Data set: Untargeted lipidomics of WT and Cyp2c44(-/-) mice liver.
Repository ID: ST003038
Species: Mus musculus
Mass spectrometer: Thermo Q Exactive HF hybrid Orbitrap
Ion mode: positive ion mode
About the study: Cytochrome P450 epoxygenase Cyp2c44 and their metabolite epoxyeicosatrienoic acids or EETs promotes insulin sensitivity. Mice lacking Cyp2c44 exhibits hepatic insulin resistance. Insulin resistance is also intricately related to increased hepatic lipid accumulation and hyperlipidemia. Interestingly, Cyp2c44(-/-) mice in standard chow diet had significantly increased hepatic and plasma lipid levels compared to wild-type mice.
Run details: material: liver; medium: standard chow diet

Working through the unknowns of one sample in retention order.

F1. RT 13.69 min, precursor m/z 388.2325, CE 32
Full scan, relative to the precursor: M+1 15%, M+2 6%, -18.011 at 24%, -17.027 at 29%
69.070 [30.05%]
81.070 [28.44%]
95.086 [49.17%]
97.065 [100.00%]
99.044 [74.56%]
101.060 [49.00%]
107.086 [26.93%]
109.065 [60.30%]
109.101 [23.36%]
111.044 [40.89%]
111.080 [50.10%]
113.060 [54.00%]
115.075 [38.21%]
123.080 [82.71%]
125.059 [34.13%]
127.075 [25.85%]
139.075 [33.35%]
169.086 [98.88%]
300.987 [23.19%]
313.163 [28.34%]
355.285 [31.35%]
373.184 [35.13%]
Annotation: Best ion formula, uncertain: C19H34NO7+. This ion alone may not settle the call.
Fragment ions: 313.163: C16H25O6+; 169.086: C9H13O3+; 139.075: C8H11O2+; 127.075: C7H11O2+; 125.059: C7H9O2+; 115.075: C6H11O2+; 113.060: C6H9O2+; 111.080: C7H11O+; 111.044: C6H7O2+; 109.101: C8H13+; 109.065: C7H9O+; 107.086: C8H11+; 101.060: C5H9O2+; 99.044: C5H7O2+; 97.065: C6H9O+; 95.086: C7H11+; 81.070: C6H9+; 69.070: C5H9+

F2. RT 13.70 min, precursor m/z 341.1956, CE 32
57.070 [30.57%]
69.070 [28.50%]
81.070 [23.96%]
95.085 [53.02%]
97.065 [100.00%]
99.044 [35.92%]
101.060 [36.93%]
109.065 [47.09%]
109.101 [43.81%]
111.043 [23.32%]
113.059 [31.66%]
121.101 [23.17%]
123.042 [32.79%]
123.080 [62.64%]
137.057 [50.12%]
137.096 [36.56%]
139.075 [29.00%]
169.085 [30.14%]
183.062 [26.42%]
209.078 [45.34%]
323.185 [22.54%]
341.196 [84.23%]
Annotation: Best ion formula, uncertain: C18H29O6+. This scan alone may not settle the call. The spectrum may be mixed.
Fragment ions: 341.196: C18H29O6+ precursor; 323.185: C18H27O5+; 169.085: C9H13O3+; 139.075: C8H11O2+; 137.096: C9H13O+; 113.059: C6H9O2+; 111.043: C6H7O2+; 109.101: C8H13+; 109.065: C7H9O+; 101.060: C5H9O2+; 99.044: C5H7O2+; 97.065: C6H9O+; 95.085: C7H11+; 81.070: C6H9+; 69.070: C5H9+; 57.070: C4H9+

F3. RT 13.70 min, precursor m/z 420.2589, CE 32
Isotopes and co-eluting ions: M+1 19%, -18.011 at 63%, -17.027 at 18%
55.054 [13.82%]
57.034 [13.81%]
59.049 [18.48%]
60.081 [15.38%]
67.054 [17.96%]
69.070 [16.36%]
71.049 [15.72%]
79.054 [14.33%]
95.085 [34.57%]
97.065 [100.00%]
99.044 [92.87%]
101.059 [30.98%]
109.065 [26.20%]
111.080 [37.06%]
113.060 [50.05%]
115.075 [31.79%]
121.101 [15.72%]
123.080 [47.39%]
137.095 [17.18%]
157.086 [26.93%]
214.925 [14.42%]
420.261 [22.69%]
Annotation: Likely formula C20H34O8 ([M+NH4]+, ion C20H38NO8+).
Fragment ions: 420.261: C20H38NO8+ precursor; 157.086: C8H13O3+; 137.095: C9H13O+; 115.075: C6H11O2+; 113.060: C6H9O2+; 111.080: C7H11O+; 109.065: C7H9O+; 101.059: C5H9O2+; 99.044: C5H7O2+; 97.065: C6H9O+; 95.085: C7H11+; 79.054: C6H7+; 71.049: C4H7O+; 69.070: C5H9+; 67.054: C5H7+; 59.049: C3H7O+; 57.034: C3H5O+; 55.054: C4H7+

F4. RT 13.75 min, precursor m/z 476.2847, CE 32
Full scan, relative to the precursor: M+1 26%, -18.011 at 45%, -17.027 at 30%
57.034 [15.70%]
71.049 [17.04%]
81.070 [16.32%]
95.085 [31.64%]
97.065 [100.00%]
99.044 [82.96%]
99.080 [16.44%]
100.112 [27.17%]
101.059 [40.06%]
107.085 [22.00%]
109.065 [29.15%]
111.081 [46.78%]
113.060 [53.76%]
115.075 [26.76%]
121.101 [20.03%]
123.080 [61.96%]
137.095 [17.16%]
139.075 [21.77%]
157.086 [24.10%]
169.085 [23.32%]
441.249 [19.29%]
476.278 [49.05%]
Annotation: Best ion formula, uncertain: C23H42NO9+.
Fragment ions: 441.249: C23H37O8+; 169.085: C9H13O3+; 157.086: C8H13O3+; 139.075: C8H11O2+; 137.095: C9H13O+; 115.075: C6H11O2+; 113.060: C6H9O2+; 111.081: C7H11O+; 109.065: C7H9O+; 107.085: C8H11+; 101.059: C5H9O2+; 99.080: C6H11O+; 99.044: C5H7O2+; 97.065: C6H9O+; 95.085: C7H11+; 81.070: C6H9+; 71.049: C4H7O+; 57.034: C3H5O+

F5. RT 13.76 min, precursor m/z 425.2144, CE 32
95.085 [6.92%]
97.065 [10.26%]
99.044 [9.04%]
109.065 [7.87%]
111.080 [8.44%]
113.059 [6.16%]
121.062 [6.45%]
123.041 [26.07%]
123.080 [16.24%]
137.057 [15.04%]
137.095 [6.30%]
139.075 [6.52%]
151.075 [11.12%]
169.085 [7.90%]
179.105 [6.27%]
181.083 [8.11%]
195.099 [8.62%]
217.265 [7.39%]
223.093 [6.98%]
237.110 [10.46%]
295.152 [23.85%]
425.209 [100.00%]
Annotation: Ranked ion formulas (unconfirmed): C20H34NaO8+, score 0.19. By mass alone: 95.085 C7H11+. The spectrum may be mixed.

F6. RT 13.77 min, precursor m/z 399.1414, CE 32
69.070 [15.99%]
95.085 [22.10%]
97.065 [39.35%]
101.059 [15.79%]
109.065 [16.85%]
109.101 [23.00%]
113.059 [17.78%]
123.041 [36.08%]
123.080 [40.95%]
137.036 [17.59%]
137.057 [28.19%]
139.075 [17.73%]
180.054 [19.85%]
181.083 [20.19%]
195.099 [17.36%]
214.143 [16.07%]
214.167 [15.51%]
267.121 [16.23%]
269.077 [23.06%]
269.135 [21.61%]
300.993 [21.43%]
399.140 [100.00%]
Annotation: Best ion formula, uncertain: C20H24NaO7+. The spectrum may be mixed.
Fragment ions: 399.140: C20H24NaO7+ precursor; 269.077: C14H14NaO4+; 195.099: C9H16NaO3+; 181.083: C8H14NaO3+; 180.054: C11H9NaO+•; 139.075: C8H11O2+; 137.057: C6H10NaO2+; 123.041: C5H8NaO2+; 113.059: C6H9O2+; 109.101: C8H13+; 109.065: C7H9O+; 101.059: C5H9O2+; 97.065: C6H9O+; 95.085: C7H11+; 69.070: C5H9+

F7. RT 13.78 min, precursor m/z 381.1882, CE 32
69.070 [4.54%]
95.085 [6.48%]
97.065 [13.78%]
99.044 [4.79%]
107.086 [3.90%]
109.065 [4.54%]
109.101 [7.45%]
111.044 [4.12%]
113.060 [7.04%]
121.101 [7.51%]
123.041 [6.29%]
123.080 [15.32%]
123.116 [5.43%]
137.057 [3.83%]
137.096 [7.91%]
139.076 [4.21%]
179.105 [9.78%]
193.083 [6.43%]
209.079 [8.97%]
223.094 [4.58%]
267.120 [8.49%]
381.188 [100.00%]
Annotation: Likely formula C18H30O7 ([M+Na]+, ion C18H30NaO7+). The spectrum may be mixed.
Fragment ions: 381.188: C18H30NaO7+ precursor; 267.120: C12H20NaO5+; 223.094: C10H16NaO4+; 209.079: C9H14NaO4+; 193.083: C9H14NaO3+; 179.105: C9H16NaO2+; 139.076: C8H11O2+; 137.096: C9H13O+; 137.057: C6H10NaO2+; 123.041: C5H8NaO2+; 113.060: C6H9O2+; 111.044: C6H7O2+; 109.101: C8H13+; 109.065: C7H9O+; 107.086: C8H11+; 99.044: C5H7O2+; 97.065: C6H9O+; 95.085: C7H11+; 69.070: C5H9+

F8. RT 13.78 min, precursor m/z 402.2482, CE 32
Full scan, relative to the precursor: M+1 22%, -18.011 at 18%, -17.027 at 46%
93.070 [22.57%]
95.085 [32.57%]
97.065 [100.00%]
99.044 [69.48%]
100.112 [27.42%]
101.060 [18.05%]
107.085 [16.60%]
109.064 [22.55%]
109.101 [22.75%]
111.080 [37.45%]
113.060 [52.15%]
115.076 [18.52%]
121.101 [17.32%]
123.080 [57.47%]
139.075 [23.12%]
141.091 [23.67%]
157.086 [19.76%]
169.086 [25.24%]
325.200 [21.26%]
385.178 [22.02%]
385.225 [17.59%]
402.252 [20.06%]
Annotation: Best ion formula, uncertain: C20H36NO7+.
Fragment ions: 402.252: C20H36NO7+ precursor; 325.200: C18H29O5+; 169.086: C9H13O3+; 157.086: C8H13O3+; 141.091: C8H13O2+; 139.075: C8H11O2+; 115.076: C6H11O2+; 113.060: C6H9O2+; 111.080: C7H11O+; 109.101: C8H13+; 109.064: C7H9O+; 107.085: C8H11+; 101.060: C5H9O2+; 99.044: C5H7O2+; 97.065: C6H9O+; 95.085: C7H11+; 93.070: C7H9+

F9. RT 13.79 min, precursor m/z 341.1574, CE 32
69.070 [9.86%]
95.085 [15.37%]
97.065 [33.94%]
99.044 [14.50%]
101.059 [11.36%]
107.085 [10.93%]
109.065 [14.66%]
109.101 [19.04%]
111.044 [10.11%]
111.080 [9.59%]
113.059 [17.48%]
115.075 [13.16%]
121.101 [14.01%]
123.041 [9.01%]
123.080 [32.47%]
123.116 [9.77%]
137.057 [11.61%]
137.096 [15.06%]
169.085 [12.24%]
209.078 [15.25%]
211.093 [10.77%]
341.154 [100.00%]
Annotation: Ranked ion formulas (unconfirmed): C15H26NaO7+, score 0.22. By mass alone: 109.101 C8H13+, 107.085 C8H11+, 95.085 C7H11+, 69.070 C5H9+. The spectrum may be mixed.

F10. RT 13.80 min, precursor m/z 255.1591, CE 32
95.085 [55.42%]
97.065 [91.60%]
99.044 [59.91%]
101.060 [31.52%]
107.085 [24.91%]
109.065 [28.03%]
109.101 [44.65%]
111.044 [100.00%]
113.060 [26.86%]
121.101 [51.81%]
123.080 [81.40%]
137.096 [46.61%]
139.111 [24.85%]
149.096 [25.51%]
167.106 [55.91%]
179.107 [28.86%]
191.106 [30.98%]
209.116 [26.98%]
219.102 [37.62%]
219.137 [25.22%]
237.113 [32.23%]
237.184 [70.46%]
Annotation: Likely formula C14H22O4 ([M+H]+, ion C14H23O4+). The spectrum may be mixed.
Fragment ions: 219.137: C14H19O2+; 209.116: C12H17O3+; 191.106: C12H15O2+; 179.107: C11H15O2+; 167.106: C10H15O2+; 149.096: C10H13O+; 139.111: C9H15O+; 137.096: C9H13O+; 113.060: C6H9O2+; 111.044: C6H7O2+; 109.101: C8H13+; 109.065: C7H9O+; 107.085: C8H11+; 101.060: C5H9O2+; 99.044: C5H7O2+; 97.065: C6H9O+; 95.085: C7H11+

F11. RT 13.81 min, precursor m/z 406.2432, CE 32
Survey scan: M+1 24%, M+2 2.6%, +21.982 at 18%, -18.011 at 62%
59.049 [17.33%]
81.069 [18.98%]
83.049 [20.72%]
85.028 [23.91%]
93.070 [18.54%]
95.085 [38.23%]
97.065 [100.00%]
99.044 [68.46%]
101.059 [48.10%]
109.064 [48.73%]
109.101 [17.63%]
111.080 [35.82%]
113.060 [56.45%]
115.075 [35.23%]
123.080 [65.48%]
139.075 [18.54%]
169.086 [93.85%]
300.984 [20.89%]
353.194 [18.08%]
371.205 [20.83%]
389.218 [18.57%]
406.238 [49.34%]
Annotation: Likely formula C19H32O8 ([M+NH4]+, ion C19H36NO8+).
Fragment ions: 406.238: C19H36NO8+ precursor; 389.218: C19H33O8+; 371.205: C19H31O7+; 353.194: C19H29O6+; 169.086: C9H13O3+; 139.075: C8H11O2+; 115.075: C6H11O2+; 113.060: C6H9O2+; 111.080: C7H11O+; 109.101: C8H13+; 109.064: C7H9O+; 101.059: C5H9O2+; 99.044: C5H7O2+; 97.065: C6H9O+; 95.085: C7H11+; 93.070: C7H9+; 85.028: C4H5O2+; 83.049: C5H7O+; 81.069: C6H9+; 59.049: C3H7O+

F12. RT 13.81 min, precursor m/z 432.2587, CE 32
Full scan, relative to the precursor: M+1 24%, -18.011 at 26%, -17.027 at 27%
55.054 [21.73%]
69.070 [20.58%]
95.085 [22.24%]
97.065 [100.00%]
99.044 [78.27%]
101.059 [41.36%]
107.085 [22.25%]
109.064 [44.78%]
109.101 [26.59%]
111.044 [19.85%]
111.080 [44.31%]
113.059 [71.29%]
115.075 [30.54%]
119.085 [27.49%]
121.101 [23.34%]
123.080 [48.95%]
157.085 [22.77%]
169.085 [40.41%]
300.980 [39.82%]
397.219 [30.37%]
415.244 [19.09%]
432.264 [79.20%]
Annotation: Ranked ion formulas (unconfirmed): C21H38NO8+, score 0.59. Under C21H38NO8+: peaks explained: 397.219 C21H33O7+, 169.085 C9H13O3+, 157.085 C8H13O3+, 119.085 C9H11+, 115.075 C6H11O2+, 113.059 C6H9O2+, 111.080 C7H11O+, 111.044 C6H7O2+, 109.101 C8H13+, 109.064 C7H9O+, 107.085 C8H11+, 101.059 C5H9O2+, 99.044 C5H7O2+, 97.065 C6H9O+, 95.085 C7H11+, 69.070 C5H9+, 55.054 C4H7+. Neutral losses: H2O + NH3 to 397.219.

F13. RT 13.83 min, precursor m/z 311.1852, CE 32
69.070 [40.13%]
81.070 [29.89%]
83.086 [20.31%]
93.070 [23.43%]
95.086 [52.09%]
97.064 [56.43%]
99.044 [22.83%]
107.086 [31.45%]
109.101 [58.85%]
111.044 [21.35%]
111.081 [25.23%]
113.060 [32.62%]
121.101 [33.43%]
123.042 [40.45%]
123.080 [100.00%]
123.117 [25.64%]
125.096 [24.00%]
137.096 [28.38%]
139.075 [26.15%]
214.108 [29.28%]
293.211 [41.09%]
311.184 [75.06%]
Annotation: Best ion formula, uncertain: C17H27O5+. This scan alone may not settle the call. The spectrum may be mixed.
Fragment ions: 311.184: C17H27O5+ precursor; 139.075: C8H11O2+; 137.096: C9H13O+; 125.096: C8H13O+; 113.060: C6H9O2+; 111.081: C7H11O+; 111.044: C6H7O2+; 109.101: C8H13+; 107.086: C8H11+; 99.044: C5H7O2+; 97.064: C6H9O+; 95.086: C7H11+; 93.070: C7H9+; 83.086: C6H11+; 81.070: C6H9+; 69.070: C5H9+

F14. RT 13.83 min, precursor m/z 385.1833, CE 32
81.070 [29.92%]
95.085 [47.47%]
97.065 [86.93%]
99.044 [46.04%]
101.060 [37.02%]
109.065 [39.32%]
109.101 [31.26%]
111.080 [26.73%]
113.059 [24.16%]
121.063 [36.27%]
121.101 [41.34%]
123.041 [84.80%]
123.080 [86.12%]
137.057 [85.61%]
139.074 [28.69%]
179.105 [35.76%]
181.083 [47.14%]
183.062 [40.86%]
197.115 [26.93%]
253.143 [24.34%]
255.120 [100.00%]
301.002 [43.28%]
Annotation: By mass alone: 109.101 C8H13+, 99.044 C5H7O2+, 95.085 C7H11+, 81.070 C6H9+. The spectrum may be mixed.

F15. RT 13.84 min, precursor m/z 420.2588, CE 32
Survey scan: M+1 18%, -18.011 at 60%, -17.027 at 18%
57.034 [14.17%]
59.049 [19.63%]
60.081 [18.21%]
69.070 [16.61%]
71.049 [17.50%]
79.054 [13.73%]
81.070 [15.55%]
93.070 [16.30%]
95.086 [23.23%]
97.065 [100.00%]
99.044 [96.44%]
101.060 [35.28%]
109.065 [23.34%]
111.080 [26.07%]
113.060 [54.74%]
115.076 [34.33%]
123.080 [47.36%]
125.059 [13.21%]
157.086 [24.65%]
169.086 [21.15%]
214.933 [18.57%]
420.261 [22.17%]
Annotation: Likely formula C20H34O8 ([M+NH4]+, ion C20H38NO8+).
Fragment ions: 420.261: C20H38NO8+ precursor; 169.086: C9H13O3+; 157.086: C8H13O3+; 125.059: C7H9O2+; 115.076: C6H11O2+; 113.060: C6H9O2+; 111.080: C7H11O+; 109.065: C7H9O+; 101.060: C5H9O2+; 99.044: C5H7O2+; 97.065: C6H9O+; 95.086: C7H11+; 93.070: C7H9+; 81.070: C6H9+; 79.054: C6H7+; 71.049: C4H7O+; 69.070: C5H9+; 59.049: C3H7O+; 57.034: C3H5O+

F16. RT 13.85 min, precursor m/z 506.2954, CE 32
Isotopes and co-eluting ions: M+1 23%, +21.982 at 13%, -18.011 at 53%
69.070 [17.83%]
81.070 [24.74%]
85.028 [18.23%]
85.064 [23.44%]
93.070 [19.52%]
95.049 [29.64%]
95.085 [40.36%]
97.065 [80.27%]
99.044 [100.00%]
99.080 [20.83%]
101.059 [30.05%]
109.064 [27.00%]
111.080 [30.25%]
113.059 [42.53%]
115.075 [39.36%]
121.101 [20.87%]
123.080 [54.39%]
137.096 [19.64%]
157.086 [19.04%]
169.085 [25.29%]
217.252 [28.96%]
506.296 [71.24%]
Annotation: Best ion formula, uncertain: C24H44NO10+. The call may need more than this one scan.
Fragment ions: 506.296: C24H44NO10+ precursor; 169.085: C9H13O3+; 157.086: C8H13O3+; 137.096: C9H13O+; 115.075: C6H11O2+; 113.059: C6H9O2+; 111.080: C7H11O+; 109.064: C7H9O+; 101.059: C5H9O2+; 99.080: C6H11O+; 99.044: C5H7O2+; 97.065: C6H9O+; 95.085: C7H11+; 95.049: C6H7O+; 93.070: C7H9+; 85.064: C5H9O+; 85.028: C4H5O2+; 81.070: C6H9+; 69.070: C5H9+

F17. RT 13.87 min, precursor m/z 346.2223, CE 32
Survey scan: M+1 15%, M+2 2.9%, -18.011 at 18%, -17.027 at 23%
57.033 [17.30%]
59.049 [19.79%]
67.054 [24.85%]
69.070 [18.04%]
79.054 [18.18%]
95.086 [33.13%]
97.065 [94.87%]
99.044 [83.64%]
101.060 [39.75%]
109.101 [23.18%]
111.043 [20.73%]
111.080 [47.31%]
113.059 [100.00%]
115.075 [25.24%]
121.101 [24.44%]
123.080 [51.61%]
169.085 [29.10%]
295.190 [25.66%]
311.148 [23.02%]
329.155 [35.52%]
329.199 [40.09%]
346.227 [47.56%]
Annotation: Likely formula C17H28O6 ([M+NH4]+, ion C17H32NO6+).
Fragment ions: 169.085: C9H13O3+; 115.075: C6H11O2+; 113.059: C6H9O2+; 111.080: C7H11O+; 111.043: C6H7O2+; 109.101: C8H13+; 101.060: C5H9O2+; 99.044: C5H7O2+; 97.065: C6H9O+; 95.086: C7H11+; 79.054: C6H7+; 69.070: C5H9+; 67.054: C5H7+; 59.049: C3H7O+; 57.033: C3H5O+

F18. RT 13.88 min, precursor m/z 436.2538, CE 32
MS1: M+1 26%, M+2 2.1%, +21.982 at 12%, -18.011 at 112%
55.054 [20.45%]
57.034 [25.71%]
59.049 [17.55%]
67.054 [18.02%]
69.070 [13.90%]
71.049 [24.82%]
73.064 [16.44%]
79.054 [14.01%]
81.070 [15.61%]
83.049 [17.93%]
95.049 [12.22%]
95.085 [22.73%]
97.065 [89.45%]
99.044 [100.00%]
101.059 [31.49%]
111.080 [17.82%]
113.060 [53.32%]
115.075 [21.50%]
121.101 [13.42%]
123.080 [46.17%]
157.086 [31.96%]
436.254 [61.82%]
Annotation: Likely formula C20H34O9 ([M+NH4]+, ion C20H38NO9+).
Fragment ions: 436.254: C20H38NO9+ precursor; 157.086: C8H13O3+; 115.075: C6H11O2+; 113.060: C6H9O2+; 111.080: C7H11O+; 101.059: C5H9O2+; 99.044: C5H7O2+; 97.065: C6H9O+; 95.085: C7H11+; 95.049: C6H7O+; 83.049: C5H7O+; 81.070: C6H9+; 79.054: C6H7+; 73.064: C4H9O+; 71.049: C4H7O+; 69.070: C5H9+; 67.054: C5H7+; 59.049: C3H7O+; 57.034: C3H5O+; 55.054: C4H7+

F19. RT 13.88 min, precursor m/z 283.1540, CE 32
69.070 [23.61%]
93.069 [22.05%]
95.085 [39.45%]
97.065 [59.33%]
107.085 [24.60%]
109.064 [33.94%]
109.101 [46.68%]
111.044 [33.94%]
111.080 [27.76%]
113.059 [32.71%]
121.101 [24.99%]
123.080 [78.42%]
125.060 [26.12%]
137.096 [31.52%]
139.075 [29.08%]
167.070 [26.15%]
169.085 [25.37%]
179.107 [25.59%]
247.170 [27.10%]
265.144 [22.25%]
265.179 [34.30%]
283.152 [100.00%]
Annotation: Likely formula C15H22O5 ([M+H]+, ion C15H23O5+). The spectrum may be mixed.
Fragment ions: 283.152: C15H23O5+ precursor; 265.144: C15H21O4+; 179.107: C11H15O2+; 169.085: C9H13O3+; 167.070: C9H11O3+; 139.075: C8H11O2+; 137.096: C9H13O+; 125.060: C7H9O2+; 113.059: C6H9O2+; 111.080: C7H11O+; 111.044: C6H7O2+; 109.101: C8H13+; 109.064: C7H9O+; 107.085: C8H11+; 97.065: C6H9O+; 95.085: C7H11+; 93.069: C7H9+; 69.070: C5H9+

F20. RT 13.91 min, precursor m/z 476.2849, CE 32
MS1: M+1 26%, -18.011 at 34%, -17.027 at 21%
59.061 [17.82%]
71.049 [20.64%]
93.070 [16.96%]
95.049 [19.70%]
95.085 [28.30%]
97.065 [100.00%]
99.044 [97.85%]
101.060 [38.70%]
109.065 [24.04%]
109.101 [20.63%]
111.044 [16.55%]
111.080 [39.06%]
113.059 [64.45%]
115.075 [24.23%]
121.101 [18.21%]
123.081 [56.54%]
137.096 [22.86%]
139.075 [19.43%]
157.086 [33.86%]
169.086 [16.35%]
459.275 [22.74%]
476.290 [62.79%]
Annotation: Ranked ion formulas (unconfirmed): C23H42NO9+, score 0.57. Under C23H42NO9+: fragments: 169.086 C9H13O3+, 157.086 C8H13O3+, 139.075 C8H11O2+, 137.096 C9H13O+, 115.075 C6H11O2+, 113.059 C6H9O2+, 111.080 C7H11O+, 111.044 C6H7O2+, 109.101 C8H13+, 109.065 C7H9O+, 101.060 C5H9O2+, 99.044 C5H7O2+, 97.065 C6H9O+, 95.085 C7H11+, 95.049 C6H7O+, 93.070 C7H9+, 71.049 C4H7O+.

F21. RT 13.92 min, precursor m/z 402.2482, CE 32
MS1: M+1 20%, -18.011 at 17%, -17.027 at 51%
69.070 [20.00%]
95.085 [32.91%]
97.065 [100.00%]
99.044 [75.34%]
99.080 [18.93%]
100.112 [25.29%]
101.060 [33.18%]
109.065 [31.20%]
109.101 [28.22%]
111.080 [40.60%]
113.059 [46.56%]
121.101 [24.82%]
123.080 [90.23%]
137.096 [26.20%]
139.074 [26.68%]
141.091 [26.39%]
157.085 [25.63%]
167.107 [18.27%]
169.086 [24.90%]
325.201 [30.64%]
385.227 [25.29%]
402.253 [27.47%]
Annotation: Best ion formula, uncertain: C20H36NO7+.
Fragment ions: 402.253: C20H36NO7+ precursor; 325.201: C18H29O5+; 169.086: C9H13O3+; 167.107: C10H15O2+; 157.085: C8H13O3+; 141.091: C8H13O2+; 137.096: C9H13O+; 113.059: C6H9O2+; 111.080: C7H11O+; 109.101: C8H13+; 109.065: C7H9O+; 101.060: C5H9O2+; 99.080: C6H11O+; 99.044: C5H7O2+; 97.065: C6H9O+; 95.085: C7H11+; 69.070: C5H9+

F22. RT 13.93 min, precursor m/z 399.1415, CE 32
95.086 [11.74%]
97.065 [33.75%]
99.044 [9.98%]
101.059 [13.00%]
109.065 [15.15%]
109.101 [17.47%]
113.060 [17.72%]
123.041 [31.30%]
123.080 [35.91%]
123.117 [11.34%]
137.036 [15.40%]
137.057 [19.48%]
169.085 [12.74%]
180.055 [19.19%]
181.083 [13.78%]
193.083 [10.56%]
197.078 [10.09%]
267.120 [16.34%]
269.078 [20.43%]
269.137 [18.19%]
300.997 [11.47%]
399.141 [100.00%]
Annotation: Best ion formula, uncertain: C17H28KO8+. This ion alone may not settle the call. The spectrum may be mixed.
Fragment ions: 399.141: C17H28KO8+ precursor; 269.137: C14H21O5+; 269.078: C11H18KO5+; 169.085: C9H13O3+; 137.036: C6H10KO+; 113.060: C6H9O2+; 109.101: C8H13+; 109.065: C7H9O+; 101.059: C5H9O2+; 99.044: C5H7O2+; 97.065: C6H9O+; 95.086: C7H11+
